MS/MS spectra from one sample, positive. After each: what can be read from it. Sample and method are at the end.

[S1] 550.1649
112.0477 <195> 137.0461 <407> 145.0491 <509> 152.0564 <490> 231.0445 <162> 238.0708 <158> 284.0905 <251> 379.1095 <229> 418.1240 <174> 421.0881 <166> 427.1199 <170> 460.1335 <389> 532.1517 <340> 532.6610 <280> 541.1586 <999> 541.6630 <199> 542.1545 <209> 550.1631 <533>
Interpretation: Precursor loses H2O to 532.1517, C5H8O4 to 418.1240. No formula scored well. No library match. Observed at 0.7 min.

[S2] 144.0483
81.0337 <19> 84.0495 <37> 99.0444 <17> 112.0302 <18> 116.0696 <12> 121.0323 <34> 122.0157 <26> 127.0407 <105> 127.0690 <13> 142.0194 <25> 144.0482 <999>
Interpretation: Tentative composition C6H10NOS+. Observed at 0.8 min.

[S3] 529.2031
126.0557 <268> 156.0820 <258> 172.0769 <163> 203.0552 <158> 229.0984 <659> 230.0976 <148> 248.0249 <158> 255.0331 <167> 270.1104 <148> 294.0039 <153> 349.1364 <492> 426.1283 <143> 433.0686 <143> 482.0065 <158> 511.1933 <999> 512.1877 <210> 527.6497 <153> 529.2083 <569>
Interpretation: Precursor loses H2O to 511.1933. Low-mass fragments fit 156.0820 C11H10N+, 126.0557 C6H8NO2+. Tentative formulas, best first: C23H33N2O12+ (score 0.41, explains 71%). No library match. Observed at 2.2 min.

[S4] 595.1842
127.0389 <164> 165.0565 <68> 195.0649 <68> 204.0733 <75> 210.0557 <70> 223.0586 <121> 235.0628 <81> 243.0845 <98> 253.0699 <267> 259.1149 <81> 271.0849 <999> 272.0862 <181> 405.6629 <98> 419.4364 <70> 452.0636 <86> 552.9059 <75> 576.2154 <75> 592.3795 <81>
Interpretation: Tentative composition C24H35O17+. This scan alone may not settle the call. Some main peaks are unassigned, so the spectrum may be mixed. Observed at 2.9 min.

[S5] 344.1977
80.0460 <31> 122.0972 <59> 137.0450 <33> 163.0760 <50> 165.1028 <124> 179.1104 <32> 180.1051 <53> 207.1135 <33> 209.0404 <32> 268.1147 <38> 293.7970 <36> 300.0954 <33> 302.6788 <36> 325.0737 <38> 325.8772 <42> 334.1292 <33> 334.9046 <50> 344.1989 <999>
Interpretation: Low-mass fragments fit 122.0972 C8H12N+. No formula scored well. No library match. Observed at 3.6 min.

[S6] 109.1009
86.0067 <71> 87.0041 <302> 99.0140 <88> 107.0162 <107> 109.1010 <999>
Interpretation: Tentative composition C8H13+. Possibly formed in the source. Observed at 4.0 min.

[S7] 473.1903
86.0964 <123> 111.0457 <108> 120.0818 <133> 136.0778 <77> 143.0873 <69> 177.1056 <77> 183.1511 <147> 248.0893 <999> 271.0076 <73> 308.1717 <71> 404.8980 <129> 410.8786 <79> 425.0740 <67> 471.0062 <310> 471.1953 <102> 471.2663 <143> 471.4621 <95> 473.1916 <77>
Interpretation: Low-mass fragments fit 120.0818 C8H10N+, 86.0964 C5H12N+. No formula scored well. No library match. Observed at 4.2 min.

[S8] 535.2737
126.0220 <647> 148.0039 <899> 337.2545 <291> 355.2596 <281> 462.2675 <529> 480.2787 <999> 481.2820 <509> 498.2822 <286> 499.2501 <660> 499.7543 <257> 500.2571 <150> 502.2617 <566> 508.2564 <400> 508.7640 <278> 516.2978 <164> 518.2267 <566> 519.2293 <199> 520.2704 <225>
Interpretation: Precursor loses 2 H2O to 499.2501. No formula scored well. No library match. Observed at 5.1 min.

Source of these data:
Source: Mus musculus
MS platform: maXis
Study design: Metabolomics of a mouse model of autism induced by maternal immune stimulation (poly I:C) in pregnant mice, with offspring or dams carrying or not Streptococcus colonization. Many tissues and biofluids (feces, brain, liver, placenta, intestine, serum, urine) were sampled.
Study: CalTech murine model autism study 2nd set
Keywords: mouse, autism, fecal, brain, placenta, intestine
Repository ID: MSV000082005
